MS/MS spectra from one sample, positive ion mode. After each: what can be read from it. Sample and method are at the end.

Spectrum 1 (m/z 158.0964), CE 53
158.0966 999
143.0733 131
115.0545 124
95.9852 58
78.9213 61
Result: Ion C11H12N+, likely [M+H]+ of C11H11N; structure open. Confidence 0.74. The spectrum may be mixed. RT = 17.9 min.
Possible structures (probability): 2,6-Dimethylquinoline, Cc1ccc2nc(C)ccc2c1 as [M+H]+: 26%; 2,7-dimethylquinoline, Cc1ccc2ccc(C)nc2c1 as [M+H]+: 5%; Cc1ccc2ccccc2[n+]1C as [M]+: 5%; other: 64%
Fragment ions: 115.0545 C9H7+ (loss of C2H5N); 143.0733 C10H9N+•; 158.0966 C11H12N+ precursor

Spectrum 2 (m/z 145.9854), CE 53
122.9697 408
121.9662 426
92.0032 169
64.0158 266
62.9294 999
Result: Reads as inorganic or metal-containing ion. Confidence 0.80. RT = 18.1 min

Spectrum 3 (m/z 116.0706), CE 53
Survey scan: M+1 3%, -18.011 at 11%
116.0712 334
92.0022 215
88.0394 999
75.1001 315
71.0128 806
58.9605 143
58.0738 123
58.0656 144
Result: Ion C5H10NO2+, likely [M+H]+ of C5H9NO2; structure open. Confidence 0.89. RT = 18.2 min.
Possible structures for C5H9NO2 [M+H]+ (probability): 3-ethoxyprop-2-enamide, CCOC=CC(N)=O: 11%; other: 89%
Fragment ions: 58.0656 C3H8N+ (loss of C2H2O2); 71.0128 C3H3O2+ (loss of C2H7N); 88.0394 C3H6NO2+ (loss of C2H4); 116.0712 C5H10NO2+ precursor

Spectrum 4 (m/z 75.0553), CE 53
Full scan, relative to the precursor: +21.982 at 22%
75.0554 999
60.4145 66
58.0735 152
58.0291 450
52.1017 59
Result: Ion C2H7N2O+, likely [M+H]+ of C2H6N2O; structure open. Confidence 0.99. RT = 18.3 min.
Possible structures for C2H6N2O [M+H]+ (probability): Glycinamide, NCC(N)=O: 14%; Methylurea, CNC(N)=O: 14%; Acethydrazide, CC(=O)NN: 12%; other: 60%
Fragment ions: 58.0291 C2H4NO+ (loss of NH3); 75.0554 C2H7N2O+ precursor

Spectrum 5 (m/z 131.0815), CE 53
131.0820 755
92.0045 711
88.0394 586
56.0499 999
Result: Ion C5H11N2O2+, likely [M+H]+ of C5H10N2O2; structure open. Confidence 0.85. The spectrum may be mixed. RT = 17.6 min.
Fragment ions: 56.0499 C3H6N+ (loss of C2H5NO2); 88.0394 C3H6NO2+ (loss of C2H5N); 131.0820 C5H11N2O2+ precursor

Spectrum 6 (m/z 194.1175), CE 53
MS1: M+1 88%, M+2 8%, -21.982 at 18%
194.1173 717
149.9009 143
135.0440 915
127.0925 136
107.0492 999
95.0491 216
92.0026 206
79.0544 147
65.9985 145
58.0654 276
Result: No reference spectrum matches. No confident formula. Neutral losses: C3H9N to 135.0440. RT = 17.8 min

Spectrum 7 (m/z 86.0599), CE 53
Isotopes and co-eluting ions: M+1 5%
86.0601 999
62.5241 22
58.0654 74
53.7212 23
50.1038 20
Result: Composition C4H8NO+; not identified further. A better scan would help confirm this. Confidence 0.90. RT = 17.8 min.
Possible structures for C4H7NO [M+H]+ (probability): 1,3-dimethylaziridin-2-one, CC1C(=O)N1C: 15%; 3-ethylaziridin-2-one, CCC1NC1=O: 4%; other: 81%
Fragment ions: 58.0654 C3H8N+ (loss of CO); 86.0601 C4H8NO+ precursor

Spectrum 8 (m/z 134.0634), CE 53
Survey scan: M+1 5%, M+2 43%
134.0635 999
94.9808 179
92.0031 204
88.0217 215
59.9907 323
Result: Ion C5H12NOS+, likely [M+H]+ of C5H11NOS; structure open. Confidence 0.75. RT = 18.0 min.
Fragment ions: 59.9907 CH2NS+ (loss of C4H10O); 88.0217 C3H6NS+ (loss of C2H6O); 134.0635 C5H12NOS+ precursor

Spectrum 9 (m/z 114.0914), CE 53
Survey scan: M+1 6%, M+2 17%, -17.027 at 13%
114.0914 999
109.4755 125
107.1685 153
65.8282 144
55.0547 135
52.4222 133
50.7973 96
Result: Composition C6H12NO+; not identified further. This ion alone may not settle the call. RT = 18.0 min

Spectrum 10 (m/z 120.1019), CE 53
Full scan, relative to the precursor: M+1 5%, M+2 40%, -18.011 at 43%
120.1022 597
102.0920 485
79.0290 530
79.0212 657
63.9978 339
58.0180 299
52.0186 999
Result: Ion C5H14NO2+, likely [M+H]+ of C5H13NO2; structure open. RT = 18.3 min

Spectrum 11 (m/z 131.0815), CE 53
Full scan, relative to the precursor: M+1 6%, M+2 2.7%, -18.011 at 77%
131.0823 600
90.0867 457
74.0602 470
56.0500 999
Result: Ion C5H11N2O2+, likely [M+H]+ of C5H10N2O2; structure open. Confidence 0.74. RT = 18.3 min.
Fragment ions: 56.0500 C3H6N+ (loss of C2H5NO2); 74.0602 C3H8NO+ (loss of C2H3NO); 131.0823 C5H11N2O2+ precursor

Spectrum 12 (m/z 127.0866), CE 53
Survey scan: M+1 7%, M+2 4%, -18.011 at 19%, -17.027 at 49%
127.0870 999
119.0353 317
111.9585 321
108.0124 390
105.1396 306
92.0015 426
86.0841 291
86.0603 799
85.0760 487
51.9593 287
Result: Ion formula probably C6H11N2O+. RT = 18.0 min

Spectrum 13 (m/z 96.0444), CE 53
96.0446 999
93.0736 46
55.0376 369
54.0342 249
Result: Ion formula probably C5H6NO+. The spectrum may be mixed. RT = 17.5 min

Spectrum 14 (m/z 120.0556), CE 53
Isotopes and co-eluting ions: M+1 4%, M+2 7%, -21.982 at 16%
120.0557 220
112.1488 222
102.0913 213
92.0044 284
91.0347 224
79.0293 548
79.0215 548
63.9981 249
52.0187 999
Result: Composition C6H6N3+; not identified further. RT = 17.5 min

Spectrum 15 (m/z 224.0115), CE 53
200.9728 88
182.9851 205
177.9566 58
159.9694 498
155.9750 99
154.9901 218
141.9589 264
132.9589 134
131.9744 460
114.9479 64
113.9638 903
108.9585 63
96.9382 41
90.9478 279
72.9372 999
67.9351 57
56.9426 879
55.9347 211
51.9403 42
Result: Reads as inorganic or metal-containing ion. Confidence 0.80. The spectrum may be mixed. RT = 17.6 min

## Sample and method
Acquired on: Thermo Q Exactive Orbitrap
Sample: run type: blank
Title: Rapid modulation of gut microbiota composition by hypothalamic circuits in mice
